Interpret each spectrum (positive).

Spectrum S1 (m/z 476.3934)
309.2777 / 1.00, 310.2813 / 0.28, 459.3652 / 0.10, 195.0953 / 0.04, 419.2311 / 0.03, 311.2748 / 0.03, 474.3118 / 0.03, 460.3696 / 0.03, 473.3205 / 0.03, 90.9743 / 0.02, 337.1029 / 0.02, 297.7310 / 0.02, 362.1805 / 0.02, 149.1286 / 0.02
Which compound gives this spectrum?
Best ion formula, uncertain: C26H54NO6+. A better scan would help confirm this. Some main peaks are unassigned, so the spectrum may be mixed. RT = 461 s

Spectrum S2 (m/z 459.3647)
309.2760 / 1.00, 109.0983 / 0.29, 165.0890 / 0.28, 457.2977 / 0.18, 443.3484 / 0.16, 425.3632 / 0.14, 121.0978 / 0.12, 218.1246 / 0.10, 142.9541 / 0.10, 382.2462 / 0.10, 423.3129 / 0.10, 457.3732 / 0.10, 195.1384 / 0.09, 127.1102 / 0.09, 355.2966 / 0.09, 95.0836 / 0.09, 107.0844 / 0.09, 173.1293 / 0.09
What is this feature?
By mass alone: 107.0844 C8H11+. Formula: undetermined. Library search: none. RT = 462 s

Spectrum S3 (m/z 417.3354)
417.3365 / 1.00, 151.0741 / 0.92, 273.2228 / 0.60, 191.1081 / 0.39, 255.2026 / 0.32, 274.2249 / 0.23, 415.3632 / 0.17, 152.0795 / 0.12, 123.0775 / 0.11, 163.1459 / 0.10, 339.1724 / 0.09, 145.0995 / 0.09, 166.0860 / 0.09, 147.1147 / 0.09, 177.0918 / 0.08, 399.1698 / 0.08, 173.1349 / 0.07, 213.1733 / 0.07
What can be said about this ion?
The ion is C27H45O3+. RT = 465 s

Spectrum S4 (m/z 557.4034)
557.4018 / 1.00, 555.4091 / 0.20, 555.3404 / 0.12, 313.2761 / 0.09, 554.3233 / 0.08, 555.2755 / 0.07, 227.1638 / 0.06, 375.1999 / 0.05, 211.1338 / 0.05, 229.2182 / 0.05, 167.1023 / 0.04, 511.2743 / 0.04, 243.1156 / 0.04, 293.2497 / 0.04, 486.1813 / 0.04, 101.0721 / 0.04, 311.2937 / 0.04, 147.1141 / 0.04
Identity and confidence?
Formula: undetermined. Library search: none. RT = 465 s

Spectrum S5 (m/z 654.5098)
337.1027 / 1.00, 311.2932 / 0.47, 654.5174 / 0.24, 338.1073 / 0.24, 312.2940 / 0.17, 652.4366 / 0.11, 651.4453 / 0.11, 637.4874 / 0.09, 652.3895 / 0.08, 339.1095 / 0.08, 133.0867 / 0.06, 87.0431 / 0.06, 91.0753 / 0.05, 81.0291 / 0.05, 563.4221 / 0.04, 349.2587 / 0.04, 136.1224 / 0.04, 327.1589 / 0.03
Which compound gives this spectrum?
By mass alone: 91.0753 C4H11O2+, 87.0431 C4H7O2+. Formula: undetermined. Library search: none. RT = 484 s

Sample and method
Organism: Homo sapiens
Acquired on: maXis
Study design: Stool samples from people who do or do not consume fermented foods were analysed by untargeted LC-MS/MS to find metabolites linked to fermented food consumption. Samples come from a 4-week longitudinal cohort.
This injection: material: feces
Project: Danone fermentation study
